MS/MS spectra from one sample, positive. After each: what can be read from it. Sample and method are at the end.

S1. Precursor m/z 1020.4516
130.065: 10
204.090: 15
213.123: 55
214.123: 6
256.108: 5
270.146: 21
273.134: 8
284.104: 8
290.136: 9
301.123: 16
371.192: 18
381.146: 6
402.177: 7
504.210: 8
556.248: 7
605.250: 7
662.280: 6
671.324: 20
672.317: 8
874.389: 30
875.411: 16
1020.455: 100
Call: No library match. Formula: undetermined. Losses from the precursor: C6H10O4 to 874.389. Fragments with one fitting formula: 130.065 C9H8N+. Commonly read as 130.065 (indole methylene), though other structures fit. Retention time: 2.4 min.

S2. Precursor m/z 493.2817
98.095: 1
112.112: 1 (C7H14N+)
119.048: 1
120.056: 2 (C6H6N3+)
129.138: 3 (C7H17N2+)
155.117: 3 (C8H15N2O+)
156.121: 1
189.088: 1 (C7H13N2O4+)
198.160: 2 (C10H20N3O+)
212.179: 1
214.191: 2 (C11H24N3O+)
223.075: 2 (C15H11O2+)
229.205: 4
240.175: 1 (C17H22N+)
251.069: 4 (C16H11O3+)
252.075: 1
265.087: 12 (C17H13O3+)
266.088: 2
420.193: 1 (C24H26N3O4+ (C4H11N lost))
465.252: 2 (C26H33N4O4+ (C2H4 lost))
476.255: 2 (C28H34N3O4+ (NH3 lost))
493.281: 100 (C28H37N4O4+ (precursor))
Call: Tentatively O=C1CC2NCCCNCCCCN(CCCN1)C(=O)C1c3c(cccc32)OC1c1ccc(O)cc1 or a related isomer (C28H36N4O4, [M+H]+). Retention time: 2.5 min.
Candidates for C28H36N4O4 [M+H]+, with the chance of each: O=C1C2c3cc(ccc3OC2c2ccc(O)cc2)C2CC(O)=NCCCN1CCCCNCCCN2 0.27; O=C1CC2NCCCNCCCCN(CCCN1)C(=O)C=Cc1ccc(O)c(c1)Oc1ccc2cc1 0.15; O=C1CC2NCCCNCCCCN(CCCN1)C(=O)C1c3c(cccc32)OC1c1ccc(O)cc1 0.14; other 0.44

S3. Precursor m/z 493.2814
98.097: 1 (C6H12N+)
112.113: 1 (C7H14N+)
119.050: 2 (C8H7O+)
120.057: 2 (C6H6N3+)
129.139: 1 (C7H17N2+)
145.030: 1
146.037: 1
155.118: 5 (C8H15N2O+)
214.188: 1
229.204: 4
230.207: 1
251.069: 4 (C16H11O3+)
253.085: 1 (C16H13O3+)
265.086: 16 (C17H13O3+)
266.093: 3 (C15H12N3O2+)
322.139: 1
419.195: 1 (C25H27N2O4+ (C3H10N2 lost))
450.237: 1 (C26H32N3O4+ (C2H5N lost))
464.258: 1 (C27H34N3O4+ (CH3N lost))
476.250: 1
477.238: 1
493.281: 100 (C28H37N4O4+ (precursor))
Call: Tentatively O=C1C2c3cc(ccc3OC2c2ccc(O)cc2)C2CC(O)=NCCCN1CCCCNCCCN2 or a related isomer (C28H36N4O4, [M+H]+). Retention time: 2.5 min.
Candidates for C28H36N4O4 [M+H]+, with the chance of each: O=C1C2c3cc(ccc3OC2c2ccc(O)cc2)C2CC(O)=NCCCN1CCCCNCCCN2 0.35; O=C1CC2NCCCNCCCCN(CCCN1)C(=O)C=Cc1ccc(O)c(c1)Oc1ccc2cc1 0.12; O=C1CC2NCCCNCCCCN(CCCN1)C(=O)C1c3c(cccc32)OC1c1ccc(O)cc1 0.11; O=C1CC2NCCCCNCCCN(CCCN1)C(=O)C1c3cc2ccc3OC1c1ccc(O)cc1 0.06; other 0.36

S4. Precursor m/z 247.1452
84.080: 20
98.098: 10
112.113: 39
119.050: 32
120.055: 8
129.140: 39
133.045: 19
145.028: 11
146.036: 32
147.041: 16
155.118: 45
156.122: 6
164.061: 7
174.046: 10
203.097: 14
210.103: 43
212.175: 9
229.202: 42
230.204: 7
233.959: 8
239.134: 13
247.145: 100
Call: Best ion formula, uncertain: C14H19N2O2+. This scan alone may not settle the call. Retention time: 2.5 min.

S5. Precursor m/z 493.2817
119.049: 2 (C8H7O+)
120.057: 2
129.138: 2 (C7H17N2+)
146.038: 1
155.120: 6
163.037: 1
214.190: 2 (C11H24N3O+)
223.077: 1 (C15H11O2+)
229.204: 5
230.204: 1
251.071: 5 (C16H11O3+)
252.072: 1
253.083: 1
265.086: 16 (C17H13O3+)
266.090: 4
322.145: 1 (C20H20NO3+)
419.197: 1 (C25H27N2O4+ (C3H10N2 lost))
450.233: 1
464.255: 3 (C27H34N3O4+ (CH3N lost))
465.263: 1
476.274: 1
493.281: 100 (C28H37N4O4+ (precursor))
Call: Tentatively O=C1CC2NCCCNCCCCN(CCCN1)C(=O)C1c3c(cccc32)OC1c1ccc(O)cc1 or a related isomer (C28H36N4O4, [M+H]+). Retention time: 2.5 min.
Candidates for C28H36N4O4 [M+H]+, with the chance of each: O=C1C2c3cc(ccc3OC2c2ccc(O)cc2)C2CC(O)=NCCCN1CCCCNCCCN2 0.27; O=C1CC2NCCCNCCCCN(CCCN1)C(=O)C=Cc1ccc(O)c(c1)Oc1ccc2cc1 0.15; O=C1CC2NCCCNCCCCN(CCCN1)C(=O)C1c3c(cccc32)OC1c1ccc(O)cc1 0.14; other 0.44

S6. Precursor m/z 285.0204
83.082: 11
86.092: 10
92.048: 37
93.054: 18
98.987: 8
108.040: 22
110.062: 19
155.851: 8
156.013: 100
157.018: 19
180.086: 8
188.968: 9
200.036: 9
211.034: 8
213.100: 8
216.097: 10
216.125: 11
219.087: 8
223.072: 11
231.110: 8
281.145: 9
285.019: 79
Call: Ion formula C10H10ClN4O2S+; adduct and structure open. Retention time: 2.5 min.

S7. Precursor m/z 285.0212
92.049: 14 (C6H6N+)
108.044: 12 (C6H6NO+)
156.012: 100 (C6H6NO2S+)
157.012: 5
285.020: 29 (C10H10ClN4O2S+ (precursor))
Call: [M+H]+ of C10H9ClN4O2S; best candidate, uncertain: Sulfachloropyridazine, Nc1ccc(S(=O)(=O)Nc2ccc(Cl)nn2)cc1. Likely class: Benzene and substituted derivatives. This scan alone may not settle the call. Retention time: 2.5 min.
Candidates for C10H9ClN4O2S [M+H]+, with the chance of each: Sulfachloropyridazine, Nc1ccc(S(=O)(=O)Nc2ccc(Cl)nn2)cc1 0.54; Sulfaclozine, Nc1ccc(S(=O)(=O)Nc2cncc(Cl)n2)cc1 0.28; sulfachlorpyrazine, Nc1ccc(S(=O)(=O)Nc2cnc(Cl)cn2)cc1 0.03; other 0.15

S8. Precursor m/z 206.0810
84.959: 8
86.097: 7
88.987: 6
105.035: 9
117.054: 6 (C5H9O3+ (C6H3N lost))
118.065: 13 (C8H8N+ (*c1c[nH]c2ccccc12))
130.065: 50 (C9H8N+ indolylmethyl (quinolinium))
131.073: 11
132.082: 6
136.958: 7
143.077: 5
144.081: 4 (C10H10N+ (CH2O3 lost))
146.062: 15
160.076: 36 (C10H10NO+ (CH2O2 lost))
162.009: 7
167.010: 8
170.062: 32
188.069: 66 (C11H10NO2+ (H2O lost))
189.082: 5
189.165: 5
201.005: 6
206.080: 100 (C11H12NO3+ (precursor))
Call: Likely Indolelactic acid, O=C(O)C(O)Cc1c[nH]c2ccccc12 (C11H11NO3, [M+H]+). Likely class: Indoles and derivatives. This scan alone may not settle the call. Retention time: 2.5 min.
Candidates for C11H11NO3 [M+H]+, with the chance of each: Indolelactic acid, O=C(O)C(O)Cc1c[nH]c2ccccc12 0.83; other 0.17

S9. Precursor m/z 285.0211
84.074: 5
85.963: 5
100.108: 6
108.043: 30
116.053: 7
116.072: 6
123.116: 6
127.067: 6
143.084: 6
156.009: 100
157.017: 10
158.010: 6 (C5H5ClN3O+)
181.167: 9
184.076: 8
216.033: 9
234.041: 9
235.076: 6
258.024: 7
262.042: 7
271.039: 5
280.050: 26
285.025: 32
Call: [M+H]+ of C10H9ClN4O2S; best candidate, uncertain: Sulfaclozine, Nc1ccc(S(=O)(=O)Nc2cncc(Cl)n2)cc1. Likely class: Benzene and substituted derivatives. Retention time: 2.5 min.
Candidates for C10H9ClN4O2S [M+H]+, with the chance of each: Sulfaclozine, Nc1ccc(S(=O)(=O)Nc2cncc(Cl)n2)cc1 0.58; Sulfachloropyridazine, Nc1ccc(S(=O)(=O)Nc2ccc(Cl)nn2)cc1 0.34; 4-amino-N-(3-chloropyrazin-2-yl)benzenesulfonamide, Nc1ccc(S(=O)(=O)Nc2nccnc2Cl)cc1 0.03; other 0.05

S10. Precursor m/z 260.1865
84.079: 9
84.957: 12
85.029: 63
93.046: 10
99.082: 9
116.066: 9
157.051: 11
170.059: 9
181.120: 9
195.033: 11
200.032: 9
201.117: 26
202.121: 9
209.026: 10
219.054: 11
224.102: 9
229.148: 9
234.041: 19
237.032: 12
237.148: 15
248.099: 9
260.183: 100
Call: Ion formula C13H26NO4+; adduct and structure open. Retention time: 2.6 min.

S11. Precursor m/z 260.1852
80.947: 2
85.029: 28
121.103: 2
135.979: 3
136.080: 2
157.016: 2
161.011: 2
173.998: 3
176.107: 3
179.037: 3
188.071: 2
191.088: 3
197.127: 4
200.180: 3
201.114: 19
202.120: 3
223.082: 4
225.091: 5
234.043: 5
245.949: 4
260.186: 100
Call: Best ion formula, uncertain: C13H26NO4+. Retention time: 2.6 min.

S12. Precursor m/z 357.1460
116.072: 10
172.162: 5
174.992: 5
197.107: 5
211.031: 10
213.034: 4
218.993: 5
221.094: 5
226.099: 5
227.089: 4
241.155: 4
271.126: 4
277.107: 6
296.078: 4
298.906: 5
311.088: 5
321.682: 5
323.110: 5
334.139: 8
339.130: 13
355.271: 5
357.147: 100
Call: Best ion formula, uncertain: C19H21N2O5+. This scan alone may not settle the call. Retention time: 2.7 min.

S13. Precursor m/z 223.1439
114.092: 12 (C6H12NO+)
136.114: 24
153.141: 9
195.149: 100 (C11H19N2O+ (CO lost))
196.153: 10
Call: Best ion formula, uncertain: C12H19N2O2+. This scan alone may not settle the call. Retention time: 2.7 min.

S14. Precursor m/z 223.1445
114.093: 27
117.069: 4 (C9H9+)
119.049: 5 (C8H7O+)
128.045: 5
131.002: 4
136.111: 5 (C9H14N+ (C3H5NO2 lost))
158.971: 7
159.965: 5
162.127: 5 (C11H16N+ (CH3NO2 lost))
163.128: 5
178.134: 4
181.062: 7
186.113: 6
195.099: 4
195.149: 100 (C11H19N2O+ (CO lost))
196.156: 17
196.938: 5
198.972: 14
200.969: 10
201.079: 4
223.146: 17 (C12H19N2O2+ (precursor))
Call: Best ion formula, uncertain: C12H19N2O2+. This scan alone may not settle the call. Retention time: 2.7 min.

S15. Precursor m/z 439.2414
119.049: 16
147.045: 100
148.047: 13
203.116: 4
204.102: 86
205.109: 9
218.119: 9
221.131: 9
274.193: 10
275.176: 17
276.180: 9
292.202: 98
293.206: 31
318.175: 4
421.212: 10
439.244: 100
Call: [M+H]+ of C25H31N3O4; probably Dicoumaroyl Spermidine, O=C(C=Cc1ccc(O)cc1)NCCCCNCCCNC(=O)C=Cc1ccc(O)cc1 or a near isomer. The selected precursor is its M+1 isotope peak. Retention time: 2.8 min.

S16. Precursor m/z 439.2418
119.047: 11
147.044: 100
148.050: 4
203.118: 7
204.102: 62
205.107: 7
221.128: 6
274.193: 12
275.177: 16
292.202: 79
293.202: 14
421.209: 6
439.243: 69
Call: [M+H]+ of C25H31N3O4; probably Dicoumaroyl Spermidine, O=C(C=Cc1ccc(O)cc1)NCCCCNCCCNC(=O)C=Cc1ccc(O)cc1 or a near isomer. The selected precursor is its M+1 isotope peak. Retention time: 2.8 min.

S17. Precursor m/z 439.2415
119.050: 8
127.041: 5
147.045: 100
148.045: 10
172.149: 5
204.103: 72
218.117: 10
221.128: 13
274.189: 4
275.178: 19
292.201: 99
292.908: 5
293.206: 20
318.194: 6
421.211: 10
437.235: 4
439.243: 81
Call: Tentatively Dicoumaroyl Spermidine, O=C(C=Cc1ccc(O)cc1)NCCCCNCCCNC(=O)C=Cc1ccc(O)cc1 or a related isomer (C25H31N3O4, [M+H]+). The selected precursor is its M+1 isotope peak. Retention time: 2.8 min.

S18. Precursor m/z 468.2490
140.070: 6 (C7H10NO2+)
145.028: 15 (C9H5O2+)
146.033: 6
147.045: 36
160.114: 5
177.053: 36
184.106: 4
204.106: 10
234.117: 15
248.128: 7 (C14H18NO3+)
272.695: 5
275.177: 5 (C16H23N2O2+)
292.201: 15 (C16H26N3O2+)
293.203: 8 (C20H25N2+)
322.218: 25 (C22H28NO+)
323.216: 5
342.807: 5
344.672: 5
369.146: 4 (C20H21N2O5+ (C6H13N lost))
392.982: 5
404.386: 5
468.248: 100 (C26H34N3O5+ (precursor))
Call: Tentatively COc1cc(C=CC(=O)NCCCNCCCCNC(=O)C=Cc2ccc(O)cc2)ccc1O or a related isomer (C26H33N3O5, [M+H]+). Retention time: 2.8 min.
Candidates for C26H33N3O5 [M+H]+, with the chance of each: COc1cc(C=CC(=O)NCCCCNCCCNC(=O)C=Cc2ccc(O)cc2)ccc1O 0.20; COc1cc(C=CC(=O)N(CCCN)CCCCNC(=O)C=Cc2ccc(O)cc2)ccc1O 0.14; COc1cc(C=CC(=O)NCCCNCCCCNC(=O)C=Cc2ccc(O)cc2)ccc1O 0.10; COc1cc(C=CC(=O)NCCCCN(CCCN)C(=O)C=Cc2ccc(O)cc2)ccc1O 0.10; COc1cc(C=CC(=O)NCCCN(CCCCN)C(=O)C=Cc2ccc(O)cc2)ccc1O 0.06; other 0.40

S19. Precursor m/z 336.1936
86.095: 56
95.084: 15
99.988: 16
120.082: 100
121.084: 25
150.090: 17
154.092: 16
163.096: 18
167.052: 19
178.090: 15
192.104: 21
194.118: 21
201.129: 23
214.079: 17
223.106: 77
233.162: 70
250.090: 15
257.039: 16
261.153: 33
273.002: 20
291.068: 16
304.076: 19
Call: Best ion formula, uncertain: C17H26N3O4+. This scan alone may not settle the call. Retention time: 2.8 min.

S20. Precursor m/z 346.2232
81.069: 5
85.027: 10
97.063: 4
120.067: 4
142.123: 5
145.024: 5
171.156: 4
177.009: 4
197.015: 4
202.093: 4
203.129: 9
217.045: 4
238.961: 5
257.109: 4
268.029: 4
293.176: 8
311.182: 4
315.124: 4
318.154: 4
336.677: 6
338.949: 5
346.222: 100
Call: Ion formula C17H32NO6+; adduct and structure open. This scan alone may not settle the call. Retention time: 2.9 min.

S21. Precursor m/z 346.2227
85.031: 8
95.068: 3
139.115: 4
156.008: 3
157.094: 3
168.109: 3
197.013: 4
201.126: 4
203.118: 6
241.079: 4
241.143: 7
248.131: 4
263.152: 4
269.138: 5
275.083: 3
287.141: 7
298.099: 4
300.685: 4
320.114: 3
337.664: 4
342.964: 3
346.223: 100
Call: Best ion formula, uncertain: C17H32NO6+. This scan alone may not settle the call. Retention time: 2.9 min.

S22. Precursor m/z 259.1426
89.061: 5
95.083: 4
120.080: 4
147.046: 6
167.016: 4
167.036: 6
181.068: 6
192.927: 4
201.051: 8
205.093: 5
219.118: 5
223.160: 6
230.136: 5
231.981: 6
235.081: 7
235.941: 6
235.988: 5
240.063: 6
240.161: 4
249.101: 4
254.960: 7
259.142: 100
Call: Best ion formula, uncertain: C13H20N2NaO2+. Another ion of the same compound would help confirm this. Retention time: 3.0 min.

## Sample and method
Species: Homo sapiens
Mass spectrometer: impact
Study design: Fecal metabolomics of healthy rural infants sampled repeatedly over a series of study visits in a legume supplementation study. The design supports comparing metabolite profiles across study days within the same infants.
Extract: ethanol-water (9:1)
Method: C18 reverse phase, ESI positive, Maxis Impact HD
Time: day 2
Clinical group: healthy
Material: feces
Title: Malawi Legume Study
